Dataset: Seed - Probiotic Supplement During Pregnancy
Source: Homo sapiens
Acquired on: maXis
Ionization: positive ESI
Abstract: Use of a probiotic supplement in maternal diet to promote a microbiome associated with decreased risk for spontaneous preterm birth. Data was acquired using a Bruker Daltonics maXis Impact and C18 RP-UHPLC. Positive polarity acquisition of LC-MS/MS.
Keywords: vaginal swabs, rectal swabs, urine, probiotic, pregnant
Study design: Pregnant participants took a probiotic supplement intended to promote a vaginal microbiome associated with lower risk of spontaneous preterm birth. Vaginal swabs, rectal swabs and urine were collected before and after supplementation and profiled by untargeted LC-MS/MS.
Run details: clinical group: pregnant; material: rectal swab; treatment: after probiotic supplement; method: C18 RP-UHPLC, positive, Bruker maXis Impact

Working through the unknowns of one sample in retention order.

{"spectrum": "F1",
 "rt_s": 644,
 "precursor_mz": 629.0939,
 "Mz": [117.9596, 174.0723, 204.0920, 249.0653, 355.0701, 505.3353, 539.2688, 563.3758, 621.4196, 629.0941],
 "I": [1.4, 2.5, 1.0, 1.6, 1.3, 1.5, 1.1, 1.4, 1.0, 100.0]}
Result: Reads as siloxane background ion. This scan alone may not settle the call. Estimated probability 0.92.

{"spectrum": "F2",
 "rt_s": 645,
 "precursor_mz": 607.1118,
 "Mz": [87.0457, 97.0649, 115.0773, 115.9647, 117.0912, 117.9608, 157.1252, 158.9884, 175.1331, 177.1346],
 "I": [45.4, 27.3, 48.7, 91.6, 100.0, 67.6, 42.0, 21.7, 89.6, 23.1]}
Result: By mass alone: 115.0773 C6H11O2+, 87.0457 C4H7O2+.

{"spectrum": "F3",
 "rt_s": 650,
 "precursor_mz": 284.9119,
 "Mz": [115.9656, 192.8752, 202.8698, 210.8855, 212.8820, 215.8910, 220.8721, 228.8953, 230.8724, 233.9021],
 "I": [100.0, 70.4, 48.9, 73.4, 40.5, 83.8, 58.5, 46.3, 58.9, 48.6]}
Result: Reads as inorganic or metal-containing ion. Estimated probability 0.80.

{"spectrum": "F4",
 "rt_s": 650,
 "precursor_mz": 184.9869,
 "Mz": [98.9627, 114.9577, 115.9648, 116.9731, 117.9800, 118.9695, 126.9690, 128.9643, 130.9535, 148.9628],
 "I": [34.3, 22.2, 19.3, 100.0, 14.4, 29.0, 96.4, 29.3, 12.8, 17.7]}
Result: Reads as inorganic or metal-containing ion. Estimated probability 0.80.

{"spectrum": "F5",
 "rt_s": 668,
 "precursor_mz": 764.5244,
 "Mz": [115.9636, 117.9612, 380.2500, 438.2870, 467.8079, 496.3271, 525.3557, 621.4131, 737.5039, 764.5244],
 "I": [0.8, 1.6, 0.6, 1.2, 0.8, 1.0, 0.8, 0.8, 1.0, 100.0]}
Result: Ion formula probably C43H75NO8P+. This scan alone may not settle the call. Estimated probability 0.74.

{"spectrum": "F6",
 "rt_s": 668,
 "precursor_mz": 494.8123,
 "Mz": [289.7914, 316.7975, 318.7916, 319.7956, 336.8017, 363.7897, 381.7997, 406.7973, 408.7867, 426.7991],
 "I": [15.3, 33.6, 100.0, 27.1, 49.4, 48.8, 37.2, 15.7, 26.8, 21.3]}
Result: Reads as inorganic or metal-containing ion. Estimated probability 0.80.

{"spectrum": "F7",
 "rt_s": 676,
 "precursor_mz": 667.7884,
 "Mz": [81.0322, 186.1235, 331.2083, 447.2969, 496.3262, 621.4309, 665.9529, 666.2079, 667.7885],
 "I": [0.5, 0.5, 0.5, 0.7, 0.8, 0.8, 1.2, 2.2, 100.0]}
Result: Reads as inorganic or metal-containing ion. This scan alone may not settle the call. Estimated probability 0.65.

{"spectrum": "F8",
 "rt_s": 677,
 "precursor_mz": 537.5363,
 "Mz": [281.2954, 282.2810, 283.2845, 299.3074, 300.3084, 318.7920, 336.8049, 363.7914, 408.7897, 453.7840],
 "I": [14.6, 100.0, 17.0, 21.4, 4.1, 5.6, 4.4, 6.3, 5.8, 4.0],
 "annotation": ["C18H37N2+", "C18H36NO+", "", "C18H39N2O+", "", "", "", "", "", ""]}
Result: Tentatively N-[2-(hexadecanoylamino)ethyl]hexadecanamide, CCCCCCCCCCCCCCCC(=O)NCCNC(=O)CCCCCCCCCCCCCCC or a related isomer (C34H68N2O2, [M+H]+). Likely class: Fatty Acyls. Estimated probability 0.66.
Possible structures for C34H68N2O2 [M+H]+ (probability): N-[2-(hexadecanoylamino)ethyl]hexadecanamide, CCCCCCCCCCCCCCCC(=O)NCCNC(=O)CCCCCCCCCCCCCCC 66%; none of these 34%

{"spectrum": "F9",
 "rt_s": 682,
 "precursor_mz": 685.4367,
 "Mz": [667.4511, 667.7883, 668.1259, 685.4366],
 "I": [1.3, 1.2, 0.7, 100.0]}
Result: Ion formula probably C42H63NaO4P+. Another ion of the same compound would help confirm this.

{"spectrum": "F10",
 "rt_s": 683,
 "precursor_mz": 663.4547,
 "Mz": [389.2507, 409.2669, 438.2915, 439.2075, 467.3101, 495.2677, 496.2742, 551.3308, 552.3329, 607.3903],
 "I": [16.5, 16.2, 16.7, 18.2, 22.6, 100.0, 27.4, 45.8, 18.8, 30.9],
 "annotation": ["", "", "", "C26H32O4P+", "", "C30H40O4P+", "", "C34H48O4P+", "", "C38H56O4P+ loss of C4H8"]}
Result: [M+H]+ of C42H63O4P; best candidate, uncertain: Tris(2,4-di-tert-butylphenyl)phosphate, CC(C)(C)c1ccc(OP(=O)(Oc2ccc(C(C)(C)C)cc2C(C)(C)C)Oc2ccc(C(C)(C)C)cc2C(C)(C)C)c(C(C)(C)C)c1. Estimated probability 0.50.
Possible structures for C42H63O4P [M+H]+ (probability): Tris(2,4-di-tert-butylphenyl)phosphate, CC(C)(C)c1ccc(OP(=O)(Oc2ccc(C(C)(C)C)cc2C(C)(C)C)Oc2ccc(C(C)(C)C)cc2C(C)(C)C)c(C(C)(C)C)c1 50%; tris(2,6-ditert-butylphenyl) phosphate, CC(C)(C)c1cccc(C(C)(C)C)c1OP(=O)(Oc1c(C(C)(C)C)cccc1C(C)(C)C)Oc1c(C(C)(C)C)cccc1C(C)(C)C 8%; tris(3,5-ditert-butylphenyl) phosphate, CC(C)(C)c1cc(OP(=O)(Oc2cc(C(C)(C)C)cc(C(C)(C)C)c2)Oc2cc(C(C)(C)C)cc(C(C)(C)C)c2)cc(C(C)(C)C)c1 5%; tris(2,5-ditert-butylphenyl) phosphate, CC(C)(C)c1ccc(C(C)(C)C)c(OP(=O)(Oc2cc(C(C)(C)C)ccc2C(C)(C)C)Oc2cc(C(C)(C)C)ccc2C(C)(C)C)c1 4%; none of these 33%

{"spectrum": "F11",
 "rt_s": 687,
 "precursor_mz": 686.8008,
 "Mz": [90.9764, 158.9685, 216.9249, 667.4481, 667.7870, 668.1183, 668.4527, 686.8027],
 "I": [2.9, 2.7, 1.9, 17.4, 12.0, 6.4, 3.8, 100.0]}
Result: Reads as inorganic or metal-containing ion. This scan alone may not settle the call. Estimated probability 0.76.

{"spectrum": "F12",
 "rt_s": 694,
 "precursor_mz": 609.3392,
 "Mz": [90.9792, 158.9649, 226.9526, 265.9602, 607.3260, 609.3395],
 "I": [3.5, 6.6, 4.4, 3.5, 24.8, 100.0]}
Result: Ion formula probably C34H50NaO8+. This scan alone may not settle the call.

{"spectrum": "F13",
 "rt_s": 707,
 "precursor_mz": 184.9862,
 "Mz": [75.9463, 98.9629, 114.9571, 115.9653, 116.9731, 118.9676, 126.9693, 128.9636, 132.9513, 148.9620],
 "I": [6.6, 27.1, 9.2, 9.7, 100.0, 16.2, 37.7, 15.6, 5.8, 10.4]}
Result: Reads as inorganic or metal-containing ion. Estimated probability 0.80.

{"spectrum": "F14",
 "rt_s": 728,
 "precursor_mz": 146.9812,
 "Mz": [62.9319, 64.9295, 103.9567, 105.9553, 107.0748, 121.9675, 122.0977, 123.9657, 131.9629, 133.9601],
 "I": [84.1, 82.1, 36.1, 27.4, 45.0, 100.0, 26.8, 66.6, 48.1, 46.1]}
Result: Reads as inorganic or metal-containing ion. Estimated probability 0.80.

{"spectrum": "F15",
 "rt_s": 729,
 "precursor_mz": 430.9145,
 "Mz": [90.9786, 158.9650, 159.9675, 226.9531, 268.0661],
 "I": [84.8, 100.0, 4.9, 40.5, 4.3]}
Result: Reads as inorganic or metal-containing ion. Estimated probability 0.80.

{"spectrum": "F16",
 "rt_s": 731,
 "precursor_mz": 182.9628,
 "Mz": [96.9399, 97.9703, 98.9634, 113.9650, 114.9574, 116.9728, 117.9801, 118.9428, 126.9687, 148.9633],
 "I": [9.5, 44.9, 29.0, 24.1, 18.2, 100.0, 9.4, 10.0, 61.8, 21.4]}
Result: Reads as inorganic or metal-containing ion. Estimated probability 0.80.

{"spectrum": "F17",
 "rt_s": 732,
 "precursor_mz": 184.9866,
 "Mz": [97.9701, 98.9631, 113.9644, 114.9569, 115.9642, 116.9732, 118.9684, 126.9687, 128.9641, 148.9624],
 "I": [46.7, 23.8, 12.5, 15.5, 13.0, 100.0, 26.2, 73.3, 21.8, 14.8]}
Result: Reads as inorganic or metal-containing ion. Estimated probability 0.80.

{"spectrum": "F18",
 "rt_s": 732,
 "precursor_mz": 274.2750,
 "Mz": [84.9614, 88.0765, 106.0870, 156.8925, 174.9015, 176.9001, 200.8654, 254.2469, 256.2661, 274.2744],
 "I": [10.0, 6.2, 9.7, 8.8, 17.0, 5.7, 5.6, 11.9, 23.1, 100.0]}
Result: Composition C16H36NO2+; not identified further.

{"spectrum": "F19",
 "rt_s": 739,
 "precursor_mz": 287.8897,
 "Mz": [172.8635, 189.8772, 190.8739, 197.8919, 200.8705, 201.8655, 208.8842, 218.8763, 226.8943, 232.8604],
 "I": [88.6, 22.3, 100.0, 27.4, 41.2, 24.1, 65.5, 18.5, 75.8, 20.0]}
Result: Reads as inorganic or metal-containing ion. Estimated probability 0.80.

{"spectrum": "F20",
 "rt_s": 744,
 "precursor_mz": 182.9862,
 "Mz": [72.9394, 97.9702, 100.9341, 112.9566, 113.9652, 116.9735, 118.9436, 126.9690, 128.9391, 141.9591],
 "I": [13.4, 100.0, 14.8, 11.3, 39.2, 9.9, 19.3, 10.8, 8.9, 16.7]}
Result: Reads as inorganic or metal-containing ion. Estimated probability 0.80.

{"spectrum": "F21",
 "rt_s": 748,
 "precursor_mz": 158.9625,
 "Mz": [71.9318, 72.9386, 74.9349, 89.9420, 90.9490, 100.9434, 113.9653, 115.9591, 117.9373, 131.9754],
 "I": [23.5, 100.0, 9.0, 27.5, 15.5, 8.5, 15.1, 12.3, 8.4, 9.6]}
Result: Reads as inorganic or metal-containing ion. Estimated probability 0.80.
